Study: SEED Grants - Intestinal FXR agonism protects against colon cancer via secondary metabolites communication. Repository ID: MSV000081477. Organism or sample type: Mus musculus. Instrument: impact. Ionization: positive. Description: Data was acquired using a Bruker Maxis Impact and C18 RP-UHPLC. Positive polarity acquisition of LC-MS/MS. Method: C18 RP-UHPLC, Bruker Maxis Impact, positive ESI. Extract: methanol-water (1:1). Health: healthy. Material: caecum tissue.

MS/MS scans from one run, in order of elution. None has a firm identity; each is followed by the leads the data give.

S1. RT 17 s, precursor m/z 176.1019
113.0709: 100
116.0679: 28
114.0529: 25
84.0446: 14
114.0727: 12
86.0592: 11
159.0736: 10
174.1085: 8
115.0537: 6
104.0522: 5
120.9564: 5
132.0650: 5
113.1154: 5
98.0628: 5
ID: Likely Citrulline, NC(=O)NCCCC(N)C(=O)O (C6H13N3O3, [M+H]+).
Peak assignments: 84.0446 = C4H6NO+ (C2H8N2O2 lost); 86.0592 = C4H8NO+ (C2H6N2O2 lost); 113.0709 = C5H9N2O+ (CH5NO2 lost); 114.0529 = C5H8NO2+ (CH6N2O lost); 132.0650 = C5H10NO3+ (CH4N2 lost); 159.0736 = C6H11N2O3+ (NH3 lost)
Chance of each structure for C6H13N3O3 [M+H]+: Citrulline, NC(=O)NCCCC(N)C(=O)O: 0.77; something else: 0.23

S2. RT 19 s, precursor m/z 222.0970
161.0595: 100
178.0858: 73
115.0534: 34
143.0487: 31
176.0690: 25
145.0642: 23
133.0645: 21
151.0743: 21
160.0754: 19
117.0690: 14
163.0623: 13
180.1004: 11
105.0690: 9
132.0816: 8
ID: The ion is C8H16NO6+. A better scan would help confirm this. Some main peaks are unassigned, so the spectrum may be mixed.

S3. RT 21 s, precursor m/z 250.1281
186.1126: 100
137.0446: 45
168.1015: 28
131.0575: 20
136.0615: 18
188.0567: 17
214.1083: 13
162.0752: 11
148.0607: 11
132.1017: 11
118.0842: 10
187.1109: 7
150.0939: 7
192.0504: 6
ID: Ion formula probably C10H20NO6+.
Peak assignments: 118.0842 = C5H12NO2+ (C5H8O4 lost); 132.1017 = C6H14NO2+ (C4H6O4 lost); 137.0446 = C4H9O5+ (C6H11NO lost); 148.0607 = C5H10NO4+ (C5H10O2 lost); 162.0752 = C6H12NO4+ (C4H8O2 lost); 168.1015 = C9H14NO2+ (CH6O4 lost); 186.1126 = C9H16NO3+ (CH2O2 + H2O lost); 192.0504 = C6H10NO6+ (C4H10 lost); 214.1083 = C10H16NO4+ (2 H2O lost)
Chance of each structure for C10H19NO6 [M+H]+: CC(C)C(NCC(=O)C(O)C(O)CO)C(=O)O: 0.41; something else: 0.59

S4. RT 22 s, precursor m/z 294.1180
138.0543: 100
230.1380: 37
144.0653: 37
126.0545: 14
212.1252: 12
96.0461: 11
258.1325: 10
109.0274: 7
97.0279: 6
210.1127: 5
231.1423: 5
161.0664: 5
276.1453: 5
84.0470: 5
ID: [M+H]+ of C11H19NO8; probably N-Acetylmuramic Acid, CC(=O)NC1C(O)OC(CO)C(O)C1OC(C)C(=O)O or a near isomer.
Peak assignments: 97.0279 = C5H5O2+ (C6H15NO6 lost); 109.0274 = C6H5O2+ (C5H15NO6 lost); 126.0545 = C6H8NO2+ (C5H12O6 lost); 138.0543 = C7H8NO2+ (C4H12O6 lost); 144.0653 = C6H10NO3+ (C5H10O5 lost)
Chance of each structure for C11H19NO8 [M+H]+: N-Acetylmuramic acid, CC(=O)NC(C=O)C(OC(C)C(=O)O)C(O)C(O)CO: 0.60; something else: 0.40

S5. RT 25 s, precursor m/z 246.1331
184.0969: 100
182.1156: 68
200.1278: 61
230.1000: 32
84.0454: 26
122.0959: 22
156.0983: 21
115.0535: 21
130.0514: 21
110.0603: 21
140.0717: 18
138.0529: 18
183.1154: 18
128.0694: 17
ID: Ion formula probably C11H20NO5+.
Peak assignments: 84.0454 = C4H6NO+ (C7H14O4 lost); 110.0603 = C6H8NO+ (C5H12O4 lost); 115.0535 = C9H7+ (C2H13NO5 lost); 122.0959 = C8H12N+ (C3H8O5 lost); 128.0694 = C6H10NO2+ (C5H10O3 lost); 182.1156 = C10H16NO2+ (CH2O2 + H2O lost); 184.0969 = C9H14NO3+ (C2H6O2 lost); 200.1278 = C10H18NO3+ (CH2O2 lost); 230.1000 = C10H16NO5+ (CH4 lost)

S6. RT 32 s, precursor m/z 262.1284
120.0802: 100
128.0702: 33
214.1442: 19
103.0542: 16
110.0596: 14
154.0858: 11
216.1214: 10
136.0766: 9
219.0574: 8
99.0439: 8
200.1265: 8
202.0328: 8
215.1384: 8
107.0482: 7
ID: Ion formula probably C11H20NO6+. A better scan would help confirm this.
Peak assignments: 99.0439 = C5H7O2+ (C6H13NO4 lost); 103.0542 = C8H7+ (C3H13NO6 lost); 107.0482 = C7H7O+ (C4H13NO5 lost); 110.0596 = C6H8NO+ (C5H12O5 lost); 120.0802 = C8H10N+ (C3H10O6 lost); 128.0702 = C6H10NO2+ (C5H10O4 lost); 136.0766 = C8H10NO+ (C3H10O5 lost); 154.0858 = C8H12NO2+ (C3H8O4 lost); 200.1265 = C10H18NO3+ (CH2O3 lost); 216.1214 = C10H18NO4+ (CH2O2 lost)
Chance of each structure: COC1OC(C)C(NC(=O)C(O)CCO)C(O)C1O as [M+H-H2O]+: 0.13; COC1OC(C)C(OC(C)=O)C(NC(C)=O)C1O as [M+H]+: 0.03; something else: 0.84

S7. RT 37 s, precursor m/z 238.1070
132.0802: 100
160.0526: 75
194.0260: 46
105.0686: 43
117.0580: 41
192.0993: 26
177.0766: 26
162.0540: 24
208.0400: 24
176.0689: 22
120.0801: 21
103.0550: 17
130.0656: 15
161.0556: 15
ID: Ion C12H16NO4+, likely [M+H]+ of C12H15NO4; structure open.
Peak assignments: 103.0550 = C8H7+ (C4H9NO4 lost); 105.0686 = C8H9+ (C4H7NO4 lost); 120.0801 = C8H10N+ (C4H6O4 lost); 130.0656 = C9H8N+ (C3H8O4 lost); 132.0802 = C9H10N+ (C3H6O4 lost); 162.0540 = C9H8NO2+ (C3H8O2 lost); 176.0689 = C10H10NO2+ (C2H6O2 lost); 192.0993 = C11H14NO2+ (CH2O2 lost)

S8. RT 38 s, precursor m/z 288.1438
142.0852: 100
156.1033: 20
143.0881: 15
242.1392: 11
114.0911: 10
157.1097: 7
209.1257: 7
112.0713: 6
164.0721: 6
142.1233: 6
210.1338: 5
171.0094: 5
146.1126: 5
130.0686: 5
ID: Ion formula probably C13H22NO6+. A better scan would help confirm this.
Peak assignments: 114.0911 = C6H12NO+ (C7H10O5 lost); 142.0852 = C7H12NO2+ (C6H10O4 lost); 142.1233 = C8H16NO+ (C5H6O5 lost); 242.1392 = C12H20NO4+ (CH2O2 lost)
